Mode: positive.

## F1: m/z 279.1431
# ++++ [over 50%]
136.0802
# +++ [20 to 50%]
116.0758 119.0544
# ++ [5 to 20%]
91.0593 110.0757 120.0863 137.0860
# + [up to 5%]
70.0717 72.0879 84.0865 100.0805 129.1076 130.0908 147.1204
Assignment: Tentative composition C12H23O7+. The call may need more than this one scan. Much of the strong signal is not assigned to this ion. tR 2.0 min.

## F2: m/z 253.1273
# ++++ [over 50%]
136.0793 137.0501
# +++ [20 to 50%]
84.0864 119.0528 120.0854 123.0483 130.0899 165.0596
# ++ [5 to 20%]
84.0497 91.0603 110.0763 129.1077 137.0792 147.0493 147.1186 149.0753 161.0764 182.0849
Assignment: No annotation. tR 0.9 min.

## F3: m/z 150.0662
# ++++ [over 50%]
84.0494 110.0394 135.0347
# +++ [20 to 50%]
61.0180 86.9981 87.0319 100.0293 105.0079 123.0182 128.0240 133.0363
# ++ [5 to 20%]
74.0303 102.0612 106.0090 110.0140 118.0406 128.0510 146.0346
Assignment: Neutral losses: CH4O to 118.0406, C2H7N to 105.0079. tR 0.4 min.

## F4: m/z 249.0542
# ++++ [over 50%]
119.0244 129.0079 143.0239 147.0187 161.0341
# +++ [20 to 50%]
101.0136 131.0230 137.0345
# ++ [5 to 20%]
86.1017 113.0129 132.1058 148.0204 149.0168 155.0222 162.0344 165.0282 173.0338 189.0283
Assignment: Formula candidates: C8H13N2O5S+ 0.09. tR 0.4 min.

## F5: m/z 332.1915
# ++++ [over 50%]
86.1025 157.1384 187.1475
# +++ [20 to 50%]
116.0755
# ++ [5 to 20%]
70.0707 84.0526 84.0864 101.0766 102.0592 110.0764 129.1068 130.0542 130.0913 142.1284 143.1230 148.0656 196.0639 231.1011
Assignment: Unassigned. tR 1.2 min.

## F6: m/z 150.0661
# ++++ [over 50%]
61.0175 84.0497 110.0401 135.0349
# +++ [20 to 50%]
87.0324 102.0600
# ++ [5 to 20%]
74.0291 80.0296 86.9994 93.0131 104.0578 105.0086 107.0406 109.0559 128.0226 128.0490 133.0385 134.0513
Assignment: Neutral losses: NH3 to 133.0385, C2H7N to 105.0086. tR 0.4 min.

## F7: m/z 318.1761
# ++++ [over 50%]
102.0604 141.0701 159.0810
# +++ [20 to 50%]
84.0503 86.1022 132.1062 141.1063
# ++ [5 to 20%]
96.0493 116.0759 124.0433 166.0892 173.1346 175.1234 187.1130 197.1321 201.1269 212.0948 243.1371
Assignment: Likely calcium adduct ion: CaC17H28NO2+. tR 2.3 min.

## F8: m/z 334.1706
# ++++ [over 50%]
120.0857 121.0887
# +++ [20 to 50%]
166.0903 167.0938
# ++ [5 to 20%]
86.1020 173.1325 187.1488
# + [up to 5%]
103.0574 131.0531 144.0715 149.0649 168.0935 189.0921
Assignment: Formula candidates: C15H28NO5S+ 0.22. tR 1.0 min.

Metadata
Species: Mus musculus
Mass spectrometer: impact
Run details: extract: 50% methanol; latitude and longitude as deposited: 32.84 N, 117.26 W; method: LC-MS C18 positive ESI, maXis Impact; material: feces; infection phase: pre; health: healthy; time: day 0 post-infection; treatment: uninfected control
Keywords: Chagas, fecal, Trypanosoma cruzi
